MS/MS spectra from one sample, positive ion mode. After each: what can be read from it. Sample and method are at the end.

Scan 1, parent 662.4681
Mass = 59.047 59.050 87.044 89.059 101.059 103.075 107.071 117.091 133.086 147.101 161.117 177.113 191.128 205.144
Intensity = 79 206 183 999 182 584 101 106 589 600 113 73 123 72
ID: C31H68NO13+; most likely C31H64O13 as [M+NH4]+. No structure assigned. Likely class: Organooxygen compounds. tR 6.8 min.
Peaks:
m/z 87.044 C4H7O2+
m/z 89.059 C4H9O2+
m/z 101.059 C5H9O2+
m/z 103.075 C5H11O2+
m/z 107.071 C4H11O3+
m/z 117.091 C6H13O2+
m/z 133.086 C6H13O3+
m/z 147.101 C7H15O3+
m/z 161.117 C8H17O3+
m/z 191.128 C9H19O4+

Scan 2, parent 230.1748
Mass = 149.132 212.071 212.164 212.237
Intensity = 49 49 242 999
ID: C12H24NO3+; most likely C12H23NO3 as [M+H]+. No structure assigned. tR 5.7 min.

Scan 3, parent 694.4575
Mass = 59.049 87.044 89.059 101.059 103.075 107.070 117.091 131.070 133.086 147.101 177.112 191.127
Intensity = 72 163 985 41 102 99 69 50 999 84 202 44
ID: C31H68NO15+; most likely C31H64O15 as [M+NH4]+. No structure assigned. Likely class: Organooxygen compounds. tR 5.3 min.
Peaks:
m/z 59.049 C3H7O+
m/z 87.044 C4H7O2+
m/z 89.059 C4H9O2+
m/z 101.059 C5H9O2+
m/z 103.075 C5H11O2+
m/z 107.070 C4H11O3+
m/z 117.091 C6H13O2+
m/z 131.070 C6H11O3+
m/z 133.086 C6H13O3+
m/z 147.101 C7H15O3+
m/z 177.112 C8H17O4+
m/z 191.127 C9H19O4+

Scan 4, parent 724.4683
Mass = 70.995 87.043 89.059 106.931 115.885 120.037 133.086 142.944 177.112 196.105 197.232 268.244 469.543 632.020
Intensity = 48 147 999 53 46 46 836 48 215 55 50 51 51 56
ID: Ion formula probably C32H70NO16+. tR 4.4 min.
Peaks:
m/z 87.043 C4H7O2+
m/z 89.059 C4H9O2+
m/z 133.086 C6H13O3+
m/z 177.112 C8H17O4+
Ranked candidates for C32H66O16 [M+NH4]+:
OCCOCCOCCOCCOCCOCCOCCOCCCCOCCOCCOCCOCCOCCOCCOCCO (in silico), p=0.11
CCOCCOCCOCCOCCOCCOCCOCCOCCOCCOCCOCCOCCOCCOCCOCCO, p=0.04
something else, p=0.85

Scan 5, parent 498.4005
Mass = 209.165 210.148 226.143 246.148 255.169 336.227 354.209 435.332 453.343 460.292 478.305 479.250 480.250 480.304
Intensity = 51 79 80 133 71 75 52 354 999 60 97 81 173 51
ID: Losses from the precursor: C2H7N to 453.343. No formula scored well. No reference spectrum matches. tR 4.1 min.

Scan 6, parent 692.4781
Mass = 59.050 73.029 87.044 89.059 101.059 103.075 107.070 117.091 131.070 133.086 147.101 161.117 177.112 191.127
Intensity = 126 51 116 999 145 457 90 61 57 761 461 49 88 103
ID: C32H70NO14+; most likely C32H66O14 as [M+NH4]+. No structure assigned. tR 6.4 min.
Peaks:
m/z 59.050 C3H7O+
m/z 73.029 C3H5O2+
m/z 87.044 C4H7O2+
m/z 89.059 C4H9O2+
m/z 101.059 C5H9O2+
m/z 103.075 C5H11O2+
m/z 107.070 C4H11O3+
m/z 117.091 C6H13O2+
m/z 131.070 C6H11O3+
m/z 133.086 C6H13O3+
m/z 147.101 C7H15O3+
m/z 161.117 C8H17O3+
m/z 177.112 C8H17O4+
m/z 191.127 C9H19O4+

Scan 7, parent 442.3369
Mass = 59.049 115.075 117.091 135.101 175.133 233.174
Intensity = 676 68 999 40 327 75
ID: [M+NH4]+ of C21H44O8, probably PPG (7), CC(O)COC(C)COC(C)COC(C)COC(C)COC(C)COC(C)CO. tR 6.5 min.
Peaks:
m/z 59.049 C3H7O+
m/z 115.075 C6H11O2+
m/z 117.091 C6H13O2+
m/z 135.101 C6H15O3+
m/z 175.133 C9H19O3+
m/z 233.174 C12H25O4+
Ranked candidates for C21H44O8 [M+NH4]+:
PPG (7), CC(O)COC(C)COC(C)COC(C)COC(C)COC(C)COC(C)CO, p=0.86
CC(O)COCC(C)OCC(C)OCC(C)OCC(C)OCC(C)OCC(C)O, p=0.03
something else, p=0.11

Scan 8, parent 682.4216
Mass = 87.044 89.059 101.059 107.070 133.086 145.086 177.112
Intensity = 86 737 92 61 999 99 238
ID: C29H64NO16+; most likely C29H60O16 as [M+NH4]+. No structure assigned. tR 4.0 min.
Peaks:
m/z 87.044 C4H7O2+
m/z 89.059 C4H9O2+
m/z 101.059 C5H9O2+
m/z 107.070 C4H11O3+
m/z 133.086 C6H13O3+
m/z 145.086 C7H13O3+
m/z 177.112 C8H17O4+
Ranked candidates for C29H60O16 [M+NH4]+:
OCCOCCOCCOCCOCCOCCOCCOCC(O)COCCOCCOCCOCCOCCOCCO (in silico), p=0.09
COC(O)COCCOCCOCCOCCOCCOCCOCCOCCOCCOCCOCCOCCOCCO, p=0.05
OCCOCCOCCOCCOCCOCCOCC(O)CC(O)COCCOCCOCCOCCOCCOCCO (in silico), p=0.03
something else, p=0.83

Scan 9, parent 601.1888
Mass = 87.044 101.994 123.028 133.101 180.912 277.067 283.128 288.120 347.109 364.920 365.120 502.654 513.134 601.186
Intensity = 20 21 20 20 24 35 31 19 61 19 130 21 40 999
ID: Tentatively O=C(OCCOCCO)c1ccccc1C(=O)OCCOCCOC(=O)c1ccccc1C(=O)OCCOCCO (C28H34O13, [M+Na]+). tR 6.3 min.
Peaks:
m/z 87.044 C4H7O2+
m/z 123.028 C3H7O5+
m/z 133.101 C10H13+
m/z 277.067 C12H14NaO6+
m/z 288.120 C13H20O7+•
m/z 347.109 C16H20NaO7+
m/z 365.120 C16H22NaO8+
m/z 513.134 C24H26NaO11+ (C4H8O2 lost)
m/z 601.186 C28H34NaO13+ precursor
Ranked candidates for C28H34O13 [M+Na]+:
O=C(OCCOCCO)c1ccccc1C(=O)OCCOCCOC(=O)c1ccccc1C(=O)OCCOCCO, p=0.66
something else, p=0.34

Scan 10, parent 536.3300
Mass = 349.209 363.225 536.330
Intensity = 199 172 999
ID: Ion formula probably C26H47N3NaO7+. tR 5.5 min.
Peaks:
m/z 349.209 C17H30N2NaO4+
m/z 363.225 C18H32N2NaO4+
m/z 536.330 C26H47N3NaO7+ precursor

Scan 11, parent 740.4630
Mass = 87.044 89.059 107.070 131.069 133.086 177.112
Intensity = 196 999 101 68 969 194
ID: [M+NH4]+ of C32H66O17, probably HO-PEG16-OH, OCCOCCOCCOCCOCCOCCOCCOCCOCCOCCOCCOCCOCCOCCOCCOCCO. tR 4.5 min.
Peaks:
m/z 87.044 C4H7O2+
m/z 89.059 C4H9O2+
m/z 107.070 C4H11O3+
m/z 131.069 C6H11O3+
m/z 133.086 C6H13O3+
m/z 177.112 C8H17O4+
Ranked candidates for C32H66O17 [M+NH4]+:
HO-PEG16-OH, OCCOCCOCCOCCOCCOCCOCCOCCOCCOCCOCCOCCOCCOCCOCCOCCO, p=0.84
something else, p=0.16

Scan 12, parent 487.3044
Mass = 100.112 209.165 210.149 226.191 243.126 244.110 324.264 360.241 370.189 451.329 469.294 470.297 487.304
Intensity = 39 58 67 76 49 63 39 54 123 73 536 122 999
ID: Ion formula probably C29H43O6+. tR 4.8 min.
Peaks:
m/z 469.294 C29H41O5+ (H2O lost)
m/z 487.304 C29H43O6+ precursor
Ranked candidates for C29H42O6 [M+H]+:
Kendomycin, CC1=CC(C)CCC2OC(C3=C(O)C(=O)C(C)=C4OC(O)(C=C43)C(C)CC(C)C1)C(C)C(O)C2C, p=0.22
something else, p=0.78

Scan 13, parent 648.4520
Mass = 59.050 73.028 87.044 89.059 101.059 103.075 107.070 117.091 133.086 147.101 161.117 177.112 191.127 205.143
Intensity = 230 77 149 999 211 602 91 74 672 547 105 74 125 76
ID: C30H66NO13+; most likely C30H62O13 as [M+NH4]+. No structure assigned. Likely class: Organooxygen compounds. tR 6.3 min.
Peaks:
m/z 59.050 C3H7O+
m/z 73.028 C3H5O2+
m/z 87.044 C4H7O2+
m/z 89.059 C4H9O2+
m/z 101.059 C5H9O2+
m/z 103.075 C5H11O2+
m/z 107.070 C4H11O3+
m/z 117.091 C6H13O2+
m/z 133.086 C6H13O3+
m/z 147.101 C7H15O3+
m/z 161.117 C8H17O3+
m/z 177.112 C8H17O4+
m/z 191.127 C9H19O4+
m/z 205.143 C10H21O4+

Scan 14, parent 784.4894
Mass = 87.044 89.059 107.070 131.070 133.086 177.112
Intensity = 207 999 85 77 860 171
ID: [M+NH4]+ of C34H70O18, probably HO-PEG17-OH, OCCOCCOCCOCCOCCOCCOCCOCCOCCOCCOCCOCCOCCOCCOCCOCCOCCO. tR 4.7 min.
Peaks:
m/z 87.044 C4H7O2+
m/z 89.059 C4H9O2+
m/z 107.070 C4H11O3+
m/z 131.070 C6H11O3+
m/z 133.086 C6H13O3+
m/z 177.112 C8H17O4+
Ranked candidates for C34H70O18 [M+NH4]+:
HO-PEG17-OH, OCCOCCOCCOCCOCCOCCOCCOCCOCCOCCOCCOCCOCCOCCOCCOCCOCCO, p=0.87
something else, p=0.13

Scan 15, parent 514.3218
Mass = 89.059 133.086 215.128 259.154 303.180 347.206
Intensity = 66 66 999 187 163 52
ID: C23H48NO11+; most likely C23H44O11 as [M+NH4]+. No structure assigned. tR 5.8 min.
Peaks:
m/z 89.059 C4H9O2+
m/z 133.086 C6H13O3+
m/z 215.128 C11H19O4+
m/z 259.154 C13H23O5+
Ranked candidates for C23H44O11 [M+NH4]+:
O=C(O)CCCCCCCC(=O)OCCOCCOCCOCCOCCOCCOCCO (in silico), p=0.15
O=C(CCCCCCCC(=O)OCCOCCOCCOCCO)OCCOCCOCCO (in silico), p=0.07
something else, p=0.78

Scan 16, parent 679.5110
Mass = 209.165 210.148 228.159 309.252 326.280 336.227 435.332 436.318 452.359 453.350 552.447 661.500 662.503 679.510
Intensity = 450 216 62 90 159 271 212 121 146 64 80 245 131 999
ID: Tentatively O=C1CCCCC(=O)NCCCCCCNC(=O)CCCCC(=O)NCCCCCCNC(=O)CCCCC(=O)NCCCCCCN1 (C36H66N6O6, [M+H]+). tR 4.9 min.
Peaks:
m/z 209.165 C12H21N2O+
m/z 210.148 C12H20NO2+
m/z 228.159 C12H22NO3+
m/z 309.252 C18H33N2O2+
m/z 326.280 C18H36N3O2+
m/z 336.227 C18H30N3O3+
m/z 435.332 C24H43N4O3+
m/z 436.318 C26H44O5+•
m/z 452.359 C24H46N5O3+
m/z 552.447 C30H58N5O4+
m/z 661.500 C36H65N6O5+ (H2O lost)
m/z 679.510 C36H67N6O6+ precursor
Ranked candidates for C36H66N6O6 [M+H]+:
O=C1CCCCC(=O)NCCCCCCNC(=O)CCCCC(=O)NCCCCCCNC(=O)CCCCC(=O)NCCCCCCN1, p=0.58
something else, p=0.42

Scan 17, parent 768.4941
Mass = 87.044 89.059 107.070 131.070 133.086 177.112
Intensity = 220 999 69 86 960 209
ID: C34H74NO17+; most likely C34H70O17 as [M+NH4]+. No structure assigned. tR 4.6 min.
Peaks:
m/z 87.044 C4H7O2+
m/z 89.059 C4H9O2+
m/z 107.070 C4H11O3+
m/z 131.070 C6H11O3+
m/z 133.086 C6H13O3+
m/z 177.112 C8H17O4+
Ranked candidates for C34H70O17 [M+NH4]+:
CCC(CO)(COCCOCCOCCOCCOCCOCCOCCO)COCCOCCOCCOCCOCCOCCOCCO (in silico), p=0.07
CCC(COCCOCCOCCOCCO)(COCCOCCOCCOCCOCCO)COCCOCCOCCOCCOCCO (in silico), p=0.04
something else, p=0.89

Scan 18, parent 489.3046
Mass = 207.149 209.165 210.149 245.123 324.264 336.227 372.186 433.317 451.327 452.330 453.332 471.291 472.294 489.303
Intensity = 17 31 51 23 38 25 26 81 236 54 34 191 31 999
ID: The ion is C24H42N4NaO5+. Another ion of the same compound would help confirm this. tR 4.5 min.

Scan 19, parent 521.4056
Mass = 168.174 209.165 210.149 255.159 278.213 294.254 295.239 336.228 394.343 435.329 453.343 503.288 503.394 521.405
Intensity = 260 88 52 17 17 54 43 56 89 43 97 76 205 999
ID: C29H53N4O4+; most likely C29H52N4O4 as [M+H]+. No structure assigned. tR 6.3 min.
Peaks:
m/z 168.174 C11H22N+
m/z 209.165 C12H21N2O+
m/z 294.254 C17H32N3O+
m/z 336.228 C18H30N3O3+
m/z 394.343 C23H44N3O2+
m/z 453.343 C24H45N4O4+ (C5H8 lost)
m/z 503.394 C29H51N4O3+ (H2O lost)
m/z 521.405 C29H53N4O4+ precursor

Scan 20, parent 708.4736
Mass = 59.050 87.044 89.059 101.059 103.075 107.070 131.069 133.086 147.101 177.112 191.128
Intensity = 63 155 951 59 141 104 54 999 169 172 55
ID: C32H70NO15+; most likely C32H66O15 as [M+NH4]+. No structure assigned. tR 5.6 min.
Peaks:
m/z 59.050 C3H7O+
m/z 87.044 C4H7O2+
m/z 89.059 C4H9O2+
m/z 101.059 C5H9O2+
m/z 103.075 C5H11O2+
m/z 107.070 C4H11O3+
m/z 131.069 C6H11O3+
m/z 133.086 C6H13O3+
m/z 147.101 C7H15O3+
m/z 177.112 C8H17O4+
m/z 191.128 C9H19O4+

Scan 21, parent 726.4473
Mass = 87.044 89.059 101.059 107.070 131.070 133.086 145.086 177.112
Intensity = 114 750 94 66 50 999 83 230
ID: C31H68NO17+; most likely C31H64O17 as [M+NH4]+. No structure assigned. Likely class: Glycerolipids. tR 4.2 min.
Peaks:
m/z 87.044 C4H7O2+
m/z 89.059 C4H9O2+
m/z 101.059 C5H9O2+
m/z 107.070 C4H11O3+
m/z 131.070 C6H11O3+
m/z 133.086 C6H13O3+
m/z 145.086 C7H13O3+
m/z 177.112 C8H17O4+
Ranked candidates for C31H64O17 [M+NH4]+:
OCCOCCOCCOCCOCCOCCOCCOCC(O)COCCOCCOCCOCCOCCOCCOCCO (in silico), p=0.07
OCCOCCOCCOCCOCCOCCOCCOCCOCC(O)COCCOCCOCCOCCOCCOCCO (in silico), p=0.03
something else, p=0.90

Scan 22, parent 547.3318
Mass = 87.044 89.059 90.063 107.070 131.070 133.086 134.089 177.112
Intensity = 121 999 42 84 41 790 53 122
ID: [M+H]+ of C24H50O13, probably dodecaethylene glycol, OCCOCCOCCOCCOCCOCCOCCOCCOCCOCCOCCOCCO. tR 4.0 min.
Peaks:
m/z 87.044 C4H7O2+
m/z 89.059 C4H9O2+
m/z 107.070 C4H11O3+
m/z 131.070 C6H11O3+
m/z 133.086 C6H13O3+
m/z 177.112 C8H17O4+
Ranked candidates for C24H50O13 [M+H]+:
dodecaethylene glycol, OCCOCCOCCOCCOCCOCCOCCOCCOCCOCCOCCOCCO, p=0.84
something else, p=0.16

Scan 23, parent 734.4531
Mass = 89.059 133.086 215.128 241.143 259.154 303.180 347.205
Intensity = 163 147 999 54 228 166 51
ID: C33H68NO16+; most likely C33H64O16 as [M+NH4]+. No structure assigned. tR 6.2 min.
Peaks:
m/z 89.059 C4H9O2+
m/z 133.086 C6H13O3+
m/z 215.128 C11H19O4+
m/z 241.143 C13H21O4+
m/z 259.154 C13H23O5+
m/z 303.180 C15H27O6+
m/z 347.205 C17H31O7+

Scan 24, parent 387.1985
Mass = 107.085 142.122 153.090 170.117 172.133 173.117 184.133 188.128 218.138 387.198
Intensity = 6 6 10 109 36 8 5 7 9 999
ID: The ion is C17H32NaO8+. Another ion of the same compound would help confirm this. tR 5.5 min.

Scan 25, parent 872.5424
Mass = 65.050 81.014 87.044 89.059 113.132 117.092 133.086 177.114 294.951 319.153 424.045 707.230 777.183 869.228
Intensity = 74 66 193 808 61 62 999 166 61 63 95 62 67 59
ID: Tentatively OCCOCCOCCOCCOCCOCCOCCOCCOCCOCCOCCOCCOCCOCCOCCOCCOCCOCCOCCO (C38H78O20, [M+NH4]+). tR 4.9 min.
Peaks:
m/z 87.044 C4H7O2+
m/z 89.059 C4H9O2+
m/z 113.132 C8H17+
m/z 133.086 C6H13O3+
m/z 177.114 C11H15NO+•
m/z 319.153 C18H23O5+
Ranked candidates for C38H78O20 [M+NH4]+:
OCCOCCOCCOCCOCCOCCOCCOCCOCCOCCOCCOCCOCCOCCOCCOCCOCCOCCOCCO, p=0.69
something else, p=0.31

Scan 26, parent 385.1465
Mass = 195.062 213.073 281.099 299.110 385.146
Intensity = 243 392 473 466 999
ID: [M+Na]+ of C16H26O9, probably CC(O)CC(=O)OC(C)CC(=O)OC(C)CC(=O)OC(C)CC(=O)O. tR 5.4 min.
Peaks:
m/z 195.062 C8H12NaO4+
m/z 213.073 C8H14NaO5+
m/z 281.099 C12H18NaO6+
m/z 299.110 C12H20NaO7+ (C4H6O2 lost)
m/z 385.146 C16H26NaO9+ precursor
Ranked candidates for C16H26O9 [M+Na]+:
CC(O)CC(=O)OC(C)CC(=O)OC(C)CC(=O)OC(C)CC(=O)O, p=0.78
something else, p=0.22

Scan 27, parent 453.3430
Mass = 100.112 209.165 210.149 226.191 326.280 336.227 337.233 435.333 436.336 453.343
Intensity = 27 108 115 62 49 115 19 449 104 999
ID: Tentatively O=C1CCCCC(=O)NCCCCCCNC(=O)CCCCC(=O)NCCCCCCN1 (C24H44N4O4, [M+H]+). Likely class: Lactams. tR 4.3 min.
Peaks:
m/z 100.112 C6H14N+
m/z 209.165 C12H21N2O+
m/z 210.149 C12H20NO2+
m/z 226.191 C12H24N3O+
m/z 326.280 C18H36N3O2+
m/z 336.227 C18H30N3O3+
m/z 435.333 C24H43N4O3+ (H2O lost)
m/z 453.343 C24H45N4O4+ precursor
Ranked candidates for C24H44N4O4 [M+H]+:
O=C1CCCCC(=O)NCCCCCCNC(=O)CCCCC(=O)NCCCCCCN1, p=0.65
O=C1CCCCCNC(=O)CCCCCNC(=O)CCCCCNC(=O)CCCCCN1, p=0.08
something else, p=0.27

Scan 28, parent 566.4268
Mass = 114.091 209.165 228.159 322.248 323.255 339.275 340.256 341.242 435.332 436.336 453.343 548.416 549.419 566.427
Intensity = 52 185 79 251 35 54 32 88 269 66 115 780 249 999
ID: C30H56N5O5+; most likely C30H55N5O5 as [M+H]+. No structure assigned. tR 4.3 min.
Peaks:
m/z 114.091 C6H12NO+
m/z 209.165 C12H21N2O+
m/z 228.159 C12H22NO3+
m/z 322.248 C18H32N3O2+
m/z 339.275 C18H35N4O2+
m/z 341.242 C18H33N2O4+
m/z 435.332 C24H43N4O3+
m/z 453.343 C24H45N4O4+
m/z 548.416 C30H54N5O4+ (H2O lost)
m/z 566.427 C30H56N5O5+ precursor
Ranked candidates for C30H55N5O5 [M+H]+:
O=C1CCCCCNC(=O)CCCCCNC(=O)CCCCCNC(=O)CCCCCNC(=O)CCCCCN1, p=0.45
something else, p=0.55

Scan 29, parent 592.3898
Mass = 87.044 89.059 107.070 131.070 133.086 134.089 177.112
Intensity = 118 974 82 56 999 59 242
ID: C26H58NO13+; most likely C26H54O13 as [M+NH4]+. No structure assigned. tR 4.0 min.
Peaks:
m/z 87.044 C4H7O2+
m/z 89.059 C4H9O2+
m/z 107.070 C4H11O3+
m/z 131.070 C6H11O3+
m/z 133.086 C6H13O3+
m/z 177.112 C8H17O4+
Ranked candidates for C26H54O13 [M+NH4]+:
CCOCCOCCOCCOCCOCCOCCOCCOCCOCCOCCOCCOCCO, p=0.43
OCCOCCOCCOCCOCCOCCCCOCCOCCOCCOCCOCCOCCO, p=0.05
something else, p=0.52

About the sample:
Source given for the study: environmental samples
Acquired on: LTQ Orbitrap Elite
Study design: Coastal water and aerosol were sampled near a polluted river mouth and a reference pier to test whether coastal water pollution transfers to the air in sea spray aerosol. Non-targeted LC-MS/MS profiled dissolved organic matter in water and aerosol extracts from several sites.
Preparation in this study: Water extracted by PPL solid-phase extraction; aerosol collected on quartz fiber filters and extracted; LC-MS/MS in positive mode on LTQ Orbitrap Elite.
Material: aerosol
Latitude and longitude as deposited: 32.63 N, 117.14 W
Setting: coastal air
Method: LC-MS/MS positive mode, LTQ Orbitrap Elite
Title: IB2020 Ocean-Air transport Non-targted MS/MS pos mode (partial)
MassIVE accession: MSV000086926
